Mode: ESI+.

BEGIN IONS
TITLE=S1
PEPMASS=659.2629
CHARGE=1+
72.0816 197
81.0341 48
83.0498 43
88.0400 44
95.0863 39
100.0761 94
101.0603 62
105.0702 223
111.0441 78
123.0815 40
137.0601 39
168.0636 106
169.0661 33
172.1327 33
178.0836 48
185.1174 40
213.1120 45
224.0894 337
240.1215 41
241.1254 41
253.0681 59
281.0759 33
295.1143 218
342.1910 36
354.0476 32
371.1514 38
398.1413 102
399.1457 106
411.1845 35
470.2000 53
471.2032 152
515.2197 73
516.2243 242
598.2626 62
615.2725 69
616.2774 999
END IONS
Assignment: Low-mass fragments fit 111.0441 C6H7O2+, 105.0702 C8H9+, 101.0603 C5H9O2+, 100.0761 C5H10NO+. RT = 14.8 min

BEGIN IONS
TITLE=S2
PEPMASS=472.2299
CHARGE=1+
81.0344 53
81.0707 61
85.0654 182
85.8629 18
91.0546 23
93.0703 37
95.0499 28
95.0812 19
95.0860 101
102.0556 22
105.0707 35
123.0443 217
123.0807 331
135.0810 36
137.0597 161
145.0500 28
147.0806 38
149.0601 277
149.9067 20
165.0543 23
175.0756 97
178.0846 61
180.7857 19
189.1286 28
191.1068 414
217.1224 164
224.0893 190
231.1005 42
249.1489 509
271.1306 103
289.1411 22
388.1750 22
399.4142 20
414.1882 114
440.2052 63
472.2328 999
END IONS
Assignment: Precursor loses CH4O to 440.2052. Low-mass fragments fit 145.0500 C6H9O4+, 135.0810 C9H11O+, 123.0807 C8H11O+, 123.0443 C7H7O2+, 105.0707 C8H9+, 95.0860 C7H11+, 95.0499 C6H7O+, 93.0703 C7H9+, 85.0654 C5H9O+. Formula candidates: C19H39NO10P+ 0.08. RT = 14.8 min

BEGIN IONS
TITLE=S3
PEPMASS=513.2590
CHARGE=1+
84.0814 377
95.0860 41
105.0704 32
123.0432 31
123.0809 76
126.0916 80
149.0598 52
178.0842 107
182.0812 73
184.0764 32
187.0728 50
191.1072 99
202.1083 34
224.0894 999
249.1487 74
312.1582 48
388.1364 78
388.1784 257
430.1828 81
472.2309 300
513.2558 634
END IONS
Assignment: Low-mass fragments fit 126.0916 C7H12NO+, 123.0809 C8H11O+, 84.0814 C5H10N+. Often a marker: 84.0814 (lysine or pipecolate immonium); isomers are possible. RT = 14.8 min

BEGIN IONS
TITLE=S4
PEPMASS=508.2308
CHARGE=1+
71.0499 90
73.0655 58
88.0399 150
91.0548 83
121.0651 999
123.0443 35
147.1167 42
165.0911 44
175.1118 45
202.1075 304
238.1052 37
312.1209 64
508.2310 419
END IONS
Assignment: Low-mass fragments fit 121.0651 C8H9O+, 91.0548 C7H7+, 88.0399 C3H6NO2+, 73.0655 C4H9O+. Formula candidates: C27H35NNaO7+ 0.30. RT = 14.9 min

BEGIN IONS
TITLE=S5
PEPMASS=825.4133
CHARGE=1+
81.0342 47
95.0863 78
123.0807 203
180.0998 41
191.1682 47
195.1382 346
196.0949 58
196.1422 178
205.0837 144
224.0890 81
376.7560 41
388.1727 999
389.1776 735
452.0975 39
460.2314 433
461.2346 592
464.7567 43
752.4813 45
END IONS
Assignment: Low-mass fragments fit 123.0807 C8H11O+, 95.0863 C7H11+. RT = 14.9 min

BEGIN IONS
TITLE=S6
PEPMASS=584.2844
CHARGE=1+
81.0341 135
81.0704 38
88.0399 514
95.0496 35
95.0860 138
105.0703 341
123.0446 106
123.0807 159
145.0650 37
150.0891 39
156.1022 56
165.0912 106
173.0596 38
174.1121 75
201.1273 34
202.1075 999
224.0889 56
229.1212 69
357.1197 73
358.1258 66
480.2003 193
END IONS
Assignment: Low-mass fragments fit 156.1022 C8H14NO2+, 123.0807 C8H11O+, 123.0446 C7H7O2+, 105.0703 C8H9+, 95.0860 C7H11+, 88.0399 C3H6NO2+, 81.0341 C5H5O+. Formula candidates: C25H47NO12P+ 0.08. RT = 14.7 min

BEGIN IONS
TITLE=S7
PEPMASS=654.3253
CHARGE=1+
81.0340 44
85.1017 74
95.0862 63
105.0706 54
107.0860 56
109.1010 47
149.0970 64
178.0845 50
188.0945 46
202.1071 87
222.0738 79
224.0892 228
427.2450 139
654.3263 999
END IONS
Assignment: Low-mass fragments fit 109.1010 C8H13+, 107.0860 C8H11+, 105.0706 C8H9+, 95.0862 C7H11+, 85.1017 C6H13+, 81.0340 C5H5O+. RT = 14.7 min

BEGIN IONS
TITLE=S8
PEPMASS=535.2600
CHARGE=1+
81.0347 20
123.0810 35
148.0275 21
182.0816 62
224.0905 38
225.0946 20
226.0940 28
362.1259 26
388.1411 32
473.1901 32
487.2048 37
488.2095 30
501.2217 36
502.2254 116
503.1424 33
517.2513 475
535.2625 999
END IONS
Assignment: Precursor loses H2O to 517.2513. Low-mass fragments fit 123.0810 C8H11O+. RT = 14.8 min

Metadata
Species named by the depositors: Streptomyces
Acquired on: Q Exactive
Genotype: wild type
Extract: methanol
Title: Comparative genomics metabolomics analysis of Streptomyces species
